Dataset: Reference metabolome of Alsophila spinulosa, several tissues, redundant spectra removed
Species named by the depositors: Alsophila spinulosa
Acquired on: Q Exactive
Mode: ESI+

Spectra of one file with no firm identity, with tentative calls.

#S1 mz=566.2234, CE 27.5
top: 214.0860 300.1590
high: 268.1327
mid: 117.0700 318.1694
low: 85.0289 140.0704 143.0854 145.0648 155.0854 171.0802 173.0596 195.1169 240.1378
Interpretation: Ion C27H36NO12+, likely [M+H]+ of C27H35NO12; structure open. Class: Benzene and substituted derivatives.
Annotated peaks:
318.1694 = C18H24NO4+
300.1590 = C18H22NO3+
268.1327 = C17H18NO2+
240.1378 = C16H18NO+
214.0860 = C13H12NO2+
173.0596 = C11H9O2+
171.0802 = C12H11O+
145.0648 = C10H9O+
143.0854 = C11H11+
140.0704 = C7H10NO2+
117.0700 = C9H9+

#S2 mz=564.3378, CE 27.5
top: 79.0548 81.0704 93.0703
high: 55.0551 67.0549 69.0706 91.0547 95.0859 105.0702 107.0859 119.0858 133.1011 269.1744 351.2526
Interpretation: Ion C27H50NO11+, likely [M+NH4]+ of C27H46O11; structure open.
Annotated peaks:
351.2526 = C21H35O4+
269.1744 = C15H25O4+
133.1011 = C10H13+
119.0858 = C9H11+
107.0859 = C8H11+
105.0702 = C8H9+
95.0859 = C7H11+
93.0703 = C7H9+
91.0547 = C7H7+
81.0704 = C6H9+
79.0548 = C6H7+
69.0706 = C5H9+
67.0549 = C5H7+
55.0551 = C4H7+

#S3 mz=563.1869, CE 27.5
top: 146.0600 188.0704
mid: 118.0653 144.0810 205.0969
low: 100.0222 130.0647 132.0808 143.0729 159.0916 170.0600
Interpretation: Tentative formulas, best first: C26H31N2O12+ (score 0.60, explains 89%). Under C26H31N2O12+: fragment formulas: 205.0969 C11H13N2O2+, 188.0704 C11H10NO2+, 170.0600 C11H8NO+, 159.0916 C10H11N2+, 146.0600 C9H8NO+, 144.0810 C10H10N+, 132.0808 C9H10N+, 118.0653 C8H8N+.

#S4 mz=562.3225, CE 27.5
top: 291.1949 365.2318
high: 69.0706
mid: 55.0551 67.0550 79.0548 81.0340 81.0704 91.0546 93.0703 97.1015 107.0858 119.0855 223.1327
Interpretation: Ion C27H48NO11+, likely [M+NH4]+ of C27H44O11; structure open.
Annotated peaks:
365.2318 = C21H33O5+
291.1949 = C18H27O3+
223.1327 = C13H19O3+
119.0855 = C9H11+
107.0858 = C8H11+
97.1015 = C7H13+
93.0703 = C7H9+
91.0546 = C7H7+
81.0704 = C6H9+
81.0340 = C5H5O+
79.0548 = C6H7+
69.0706 = C5H9+
67.0550 = C5H7+
55.0551 = C4H7+

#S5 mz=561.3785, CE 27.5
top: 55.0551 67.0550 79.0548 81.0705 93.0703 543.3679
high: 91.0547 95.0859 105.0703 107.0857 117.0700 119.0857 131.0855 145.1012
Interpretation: Ion C33H53O7+, likely [M+H]+ of C33H52O7; structure open.
Annotated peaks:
543.3679 = C33H51O6+ (H2O lost)
145.1012 = C11H13+
131.0855 = C10H11+
119.0857 = C9H11+
117.0700 = C9H9+
107.0857 = C8H11+
105.0703 = C8H9+
95.0859 = C7H11+
93.0703 = C7H9+
91.0547 = C7H7+
81.0705 = C6H9+
79.0548 = C6H7+
67.0550 = C5H7+
55.0551 = C4H7+

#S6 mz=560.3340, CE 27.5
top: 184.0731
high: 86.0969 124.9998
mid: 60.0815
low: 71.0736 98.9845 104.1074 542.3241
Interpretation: Ion C28H51NO8P+, likely [M+H]+ of C28H50NO8P; structure open.
Annotated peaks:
542.3241 = C28H49NO7P+ (H2O lost)
184.0731 = C5H15NO4P+
124.9998 = C2H6O4P+
104.1074 = C5H14NO+
86.0969 = C5H12N+
60.0815 = C3H10N+

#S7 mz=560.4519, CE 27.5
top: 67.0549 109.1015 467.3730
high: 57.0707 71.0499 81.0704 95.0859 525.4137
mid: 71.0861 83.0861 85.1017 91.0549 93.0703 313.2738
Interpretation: Ion formula probably C31H62NO7+.
Annotated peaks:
525.4137 = C31H57O6+ (H2O + NH3 lost)
467.3730 = C28H51O5+ (C3H11NO2 lost)
313.2738 = C19H37O3+
109.1015 = C8H13+
95.0859 = C7H11+
93.0703 = C7H9+
91.0549 = C7H7+
85.1017 = C6H13+
83.0861 = C6H11+
81.0704 = C6H9+
71.0861 = C5H11+
71.0499 = C4H7O+
67.0549 = C5H7+
57.0707 = C4H9+

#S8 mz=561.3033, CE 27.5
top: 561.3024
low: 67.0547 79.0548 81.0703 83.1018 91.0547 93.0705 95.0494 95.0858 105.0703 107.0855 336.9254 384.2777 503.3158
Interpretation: Ion formula probably C29H46NaO9+.
Ranked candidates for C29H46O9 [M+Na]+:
CCC(O)C(C)C(=O)OCC(C)C=CC=C(C)C1OC(=O)CC(O)CCC(C)(O)C(OC(C)=O)C=CC1C (0.16)
something else (0.84)
Annotated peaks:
561.3024 = precursor
107.0855 = C8H11+
105.0703 = C8H9+
95.0858 = C7H11+
95.0494 = C6H7O+
93.0705 = C7H9+
91.0547 = C7H7+
81.0703 = C6H9+
79.0548 = C6H7+
67.0547 = C5H7+

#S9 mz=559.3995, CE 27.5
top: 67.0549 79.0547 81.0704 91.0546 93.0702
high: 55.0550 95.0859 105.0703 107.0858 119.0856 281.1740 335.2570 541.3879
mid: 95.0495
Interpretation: Ion formula probably C34H55O6+.
Annotated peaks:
541.3879 = C34H53O5+ (H2O lost)
281.1740 = C16H25O4+
119.0856 = C9H11+
107.0858 = C8H11+
105.0703 = C8H9+
95.0859 = C7H11+
95.0495 = C6H7O+
93.0702 = C7H9+
91.0546 = C7H7+
81.0704 = C6H9+
79.0547 = C6H7+
67.0549 = C5H7+
55.0550 = C4H7+

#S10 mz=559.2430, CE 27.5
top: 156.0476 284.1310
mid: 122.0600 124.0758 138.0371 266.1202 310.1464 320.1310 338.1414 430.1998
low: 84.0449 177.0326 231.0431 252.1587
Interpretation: Losses from the precursor: C5H7NO3 to 430.1998. Low-mass fragments fit 124.0758 C7H10NO+, 122.0600 C7H8NO+, 84.0449 C4H6NO+.

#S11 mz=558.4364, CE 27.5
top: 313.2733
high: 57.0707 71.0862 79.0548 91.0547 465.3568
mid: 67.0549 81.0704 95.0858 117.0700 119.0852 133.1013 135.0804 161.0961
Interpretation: Low-mass fragments fit 135.0804 C9H11O+, 133.1013 C10H13+, 119.0852 C9H11+, 117.0700 C9H9+, 95.0858 C7H11+, 91.0547 C7H7+, 81.0704 C6H9+, 79.0548 C6H7+. Often a marker: 91.0547 (benzyl or tropylium); isomers are possible.

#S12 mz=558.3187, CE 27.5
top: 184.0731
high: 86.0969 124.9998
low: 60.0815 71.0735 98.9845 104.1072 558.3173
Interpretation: Tentatively the lipid LPC 20:5;O (C28H48NO8P, [M+H]+).
Annotated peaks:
558.3173 = precursor
184.0731 = C5H15NO4P+
124.9998 = C2H6O4P+
86.0969 = C5H12N+
60.0815 = C3H10N+

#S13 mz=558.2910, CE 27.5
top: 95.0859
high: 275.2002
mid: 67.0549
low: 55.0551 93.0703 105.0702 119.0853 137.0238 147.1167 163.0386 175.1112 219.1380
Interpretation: Tentative formulas, best first: C27H44NO11+ (score 0.65, explains 73%). Top candidate: [M+NH4]+ of C27H40O11. Under C27H44NO11+: assigned ions: 275.2002 C18H27O2+, 175.1112 C12H15O+, 95.0859 C7H11+, 93.0703 C7H9+, 67.0549 C5H7+, 55.0551 C4H7+.

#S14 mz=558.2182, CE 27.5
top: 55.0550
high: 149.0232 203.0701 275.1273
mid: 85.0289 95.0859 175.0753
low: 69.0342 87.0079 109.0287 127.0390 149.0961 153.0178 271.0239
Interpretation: Ion formula probably C25H36NO13+.
Annotated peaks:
275.1273 = C16H19O4+
203.0701 = C12H11O3+
175.0753 = C11H11O2+
153.0178 = C7H5O4+
149.0961 = C10H13O+
149.0232 = C8H5O3+
127.0390 = C6H7O3+
109.0287 = C6H5O2+
95.0859 = C7H11+
87.0079 = C3H3O3+
85.0289 = C4H5O2+
69.0342 = C4H5O+
55.0550 = C4H7+

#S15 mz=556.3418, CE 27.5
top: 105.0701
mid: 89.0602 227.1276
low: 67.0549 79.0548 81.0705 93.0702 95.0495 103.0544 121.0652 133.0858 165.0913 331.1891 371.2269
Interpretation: Tentative formulas, best first: C36H46NO4+ (score 0.58, explains 78%). Under C36H46NO4+: assigned ions: 227.1276 C12H19O4+, 121.0652 C8H9O+, 105.0701 C8H9+, 79.0548 C6H7+.

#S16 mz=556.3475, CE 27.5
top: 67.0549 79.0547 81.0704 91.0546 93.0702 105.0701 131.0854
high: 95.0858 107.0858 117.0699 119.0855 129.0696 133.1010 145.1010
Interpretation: Ion formula probably C29H50NO9+.
Annotated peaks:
145.1010 = C11H13+
133.1010 = C10H13+
131.0854 = C10H11+
129.0696 = C10H9+
119.0855 = C9H11+
117.0699 = C9H9+
107.0858 = C8H11+
105.0701 = C8H9+
95.0858 = C7H11+
93.0702 = C7H9+
91.0546 = C7H7+
81.0704 = C6H9+
79.0547 = C6H7+
67.0549 = C5H7+

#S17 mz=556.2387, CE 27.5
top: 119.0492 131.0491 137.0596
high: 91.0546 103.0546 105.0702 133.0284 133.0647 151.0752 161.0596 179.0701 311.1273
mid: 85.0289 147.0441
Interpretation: [M+NH4]+ of C26H34O12; a weak lead is COc1cc(C(OC2OC(CO)C(O)C(O)C2O)C(CO)Oc2ccc(C=CCO)cc2OC)ccc1O or something close to it.
Ranked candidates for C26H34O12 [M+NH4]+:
Citrusin A, COc1cc(C=CCO)ccc1OC(CO)C(O)c1ccc(OC2OC(CO)C(O)C(O)C2O)c(OC)c1 (0.30)
COc1ccc(C(OC2OC(CO)C(O)C(O)C2O)C(CO)Oc2ccc(C=CCO)cc2OC)cc1O (0.13)
COc1cc(C(OC2OC(CO)C(O)C(O)C2O)C(CO)Oc2ccc(C=CCO)cc2OC)ccc1O (0.11)
COc1cc(C(O)C(CO)Oc2ccc(C=CCOC3OC(CO)C(O)C(O)C3O)cc2OC)ccc1O (0.07)
COc1cc(C(O)C(COC2OC(CO)C(O)C(O)C2O)Oc2ccc(C=CCO)cc2OC)ccc1O (0.07)
something else (0.32)
Annotated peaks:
179.0701 = C10H11O3+
161.0596 = C10H9O2+
151.0752 = C9H11O2+
147.0441 = C9H7O2+
137.0596 = C8H9O2+
133.0647 = C9H9O+
133.0284 = C8H5O2+
131.0491 = C9H7O+
119.0492 = C8H7O+
105.0702 = C8H9+
103.0546 = C8H7+
91.0546 = C7H7+
85.0289 = C4H5O2+

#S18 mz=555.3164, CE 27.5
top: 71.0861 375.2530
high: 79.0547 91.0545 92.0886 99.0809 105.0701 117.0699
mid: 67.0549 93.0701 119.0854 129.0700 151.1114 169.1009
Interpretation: Ion formula probably C29H47O10+.
Annotated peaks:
375.2530 = C23H35O4+
169.1009 = C13H13+
151.1114 = C10H15O+
129.0700 = C10H9+
119.0854 = C9H11+
117.0699 = C9H9+
105.0701 = C8H9+
99.0809 = C6H11O+
93.0701 = C7H9+
91.0545 = C7H7+
79.0547 = C6H7+
71.0861 = C5H11+
67.0549 = C5H7+

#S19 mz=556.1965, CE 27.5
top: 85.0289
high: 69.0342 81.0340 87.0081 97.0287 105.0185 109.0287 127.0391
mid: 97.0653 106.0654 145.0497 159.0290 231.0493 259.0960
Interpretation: Low-mass fragments fit 159.0290 C6H7O5+, 145.0497 C6H9O4+, 127.0391 C6H7O3+, 109.0287 C6H5O2+, 106.0654 C7H8N+, 105.0185 C3H5O4+, 97.0653 C6H9O+, 97.0287 C5H5O2+, 87.0081 C3H3O3+, 85.0289 C4H5O2+, 81.0340 C5H5O+.

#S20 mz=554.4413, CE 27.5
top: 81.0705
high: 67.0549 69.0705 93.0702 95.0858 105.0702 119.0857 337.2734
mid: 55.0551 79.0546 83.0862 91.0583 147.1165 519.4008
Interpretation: Ion formula probably C32H60NO6+.
Annotated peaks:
337.2734 = C21H37O3+
147.1165 = C11H15+
119.0857 = C9H11+
105.0702 = C8H9+
95.0858 = C7H11+
93.0702 = C7H9+
83.0862 = C6H11+
81.0705 = C6H9+
79.0546 = C6H7+
69.0705 = C5H9+
67.0549 = C5H7+
55.0551 = C4H7+

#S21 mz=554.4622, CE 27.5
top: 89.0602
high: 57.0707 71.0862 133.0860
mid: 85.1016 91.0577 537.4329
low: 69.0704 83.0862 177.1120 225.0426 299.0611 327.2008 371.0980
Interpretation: [M+NH4]+ of C29H60O8; a weak lead is CCCCCCCCCCCCCCCOCCOCCOCCOCCOCCOCCOCCO or something close to it.
Ranked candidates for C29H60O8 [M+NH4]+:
CCCCCCCCCCCCCCCOCCOCCOCCOCCOCCOCCOCCO (0.62)
something else (0.38)
Annotated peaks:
327.2008 = C14H31O8+
85.1016 = C6H13+
83.0862 = C6H11+
71.0862 = C5H11+
69.0704 = C5H9+
57.0707 = C4H9+

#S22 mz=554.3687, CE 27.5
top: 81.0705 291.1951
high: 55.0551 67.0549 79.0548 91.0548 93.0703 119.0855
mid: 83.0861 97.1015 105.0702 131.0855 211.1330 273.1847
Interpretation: Ion C30H52NO8+, likely [M+NH4]+ of C30H48O8; structure open.
Annotated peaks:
291.1951 = C18H27O3+
273.1847 = C18H25O2+
211.1330 = C12H19O3+
131.0855 = C10H11+
119.0855 = C9H11+
105.0702 = C8H9+
97.1015 = C7H13+
93.0703 = C7H9+
91.0548 = C7H7+
83.0861 = C6H11+
81.0705 = C6H9+
79.0548 = C6H7+
67.0549 = C5H7+
55.0551 = C4H7+

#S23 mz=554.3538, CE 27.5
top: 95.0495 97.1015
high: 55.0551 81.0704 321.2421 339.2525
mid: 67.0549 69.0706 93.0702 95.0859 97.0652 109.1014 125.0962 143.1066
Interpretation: Low-mass fragments fit 143.1066 C8H15O2+, 125.0962 C8H13O+, 109.1014 C8H13+, 97.1015 C7H13+, 97.0652 C6H9O+, 95.0859 C7H11+, 95.0495 C6H7O+, 93.0702 C7H9+, 81.0704 C6H9+.

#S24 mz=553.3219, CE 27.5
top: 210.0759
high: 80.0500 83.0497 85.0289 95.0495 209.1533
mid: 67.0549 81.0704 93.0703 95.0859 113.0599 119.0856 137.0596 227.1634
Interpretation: Low-mass fragments fit 119.0856 C9H11+, 113.0599 C6H9O2+, 95.0859 C7H11+, 95.0495 C6H7O+, 93.0703 C7H9+, 85.0289 C4H5O2+, 83.0497 C5H7O+, 81.0704 C6H9+, 80.0500 C5H6N+.

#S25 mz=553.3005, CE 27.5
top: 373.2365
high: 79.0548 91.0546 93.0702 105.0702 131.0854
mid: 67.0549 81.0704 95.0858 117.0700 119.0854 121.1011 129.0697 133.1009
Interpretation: Losses from the precursor: C6H12O6 to 373.2365. Tentative formulas, best first: C29H45O10+ (score 0.79, explains 91%). Under C29H45O10+: fragment formulas: 373.2365 C23H33O4+, 133.1009 C10H13+, 131.0854 C10H11+, 129.0697 C10H9+, 121.1011 C9H13+, 119.0854 C9H11+, 117.0700 C9H9+, 105.0702 C8H9+, 95.0858 C7H11+, 93.0702 C7H9+, 91.0546 C7H7+, 81.0704 C6H9+, 79.0548 C6H7+, 67.0549 C5H7+.

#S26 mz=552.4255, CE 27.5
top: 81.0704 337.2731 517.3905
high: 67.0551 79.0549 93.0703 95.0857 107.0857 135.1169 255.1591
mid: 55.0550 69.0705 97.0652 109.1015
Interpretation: Ion formula probably C32H58NO6+.
Annotated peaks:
517.3905 = C32H53O5+ (H2O + NH3 lost)
337.2731 = C21H37O3+
255.1591 = C14H23O4+
135.1169 = C10H15+
109.1015 = C8H13+
107.0857 = C8H11+
97.0652 = C6H9O+
95.0857 = C7H11+
93.0703 = C7H9+
81.0704 = C6H9+
79.0549 = C6H7+
69.0705 = C5H9+
67.0551 = C5H7+
55.0550 = C4H7+

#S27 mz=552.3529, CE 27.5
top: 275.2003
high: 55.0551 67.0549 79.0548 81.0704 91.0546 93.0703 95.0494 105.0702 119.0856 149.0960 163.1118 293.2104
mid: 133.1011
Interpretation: Ion formula probably C30H50NO8+.
Annotated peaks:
293.2104 = C18H29O3+
275.2003 = C18H27O2+
163.1118 = C11H15O+
149.0960 = C10H13O+
133.1011 = C10H13+
119.0856 = C9H11+
105.0702 = C8H9+
95.0494 = C6H7O+
93.0703 = C7H9+
91.0546 = C7H7+
81.0704 = C6H9+
79.0548 = C6H7+
67.0549 = C5H7+
55.0551 = C4H7+

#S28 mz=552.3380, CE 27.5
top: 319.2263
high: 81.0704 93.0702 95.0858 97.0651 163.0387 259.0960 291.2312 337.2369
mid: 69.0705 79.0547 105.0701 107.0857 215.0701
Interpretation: Low-mass fragments fit 107.0857 C8H11+, 105.0701 C8H9+, 97.0651 C6H9O+, 95.0858 C7H11+, 93.0702 C7H9+, 81.0704 C6H9+, 79.0547 C6H7+.

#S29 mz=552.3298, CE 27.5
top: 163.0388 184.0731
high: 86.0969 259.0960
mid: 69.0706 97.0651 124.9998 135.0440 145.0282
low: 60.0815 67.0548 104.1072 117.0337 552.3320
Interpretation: Ion formula probably C26H51NO9P+.
Annotated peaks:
552.3320 = precursor
259.0960 = C15H15O4+
184.0731 = C5H15NO4P+
163.0388 = C9H7O3+
145.0282 = C9H5O2+
135.0440 = C8H7O2+
124.9998 = C2H6O4P+
117.0337 = C8H5O+
104.1072 = C5H14NO+
97.0651 = C6H9O+
86.0969 = C5H12N+
69.0706 = C5H9+
67.0548 = C5H7+
60.0815 = C3H10N+
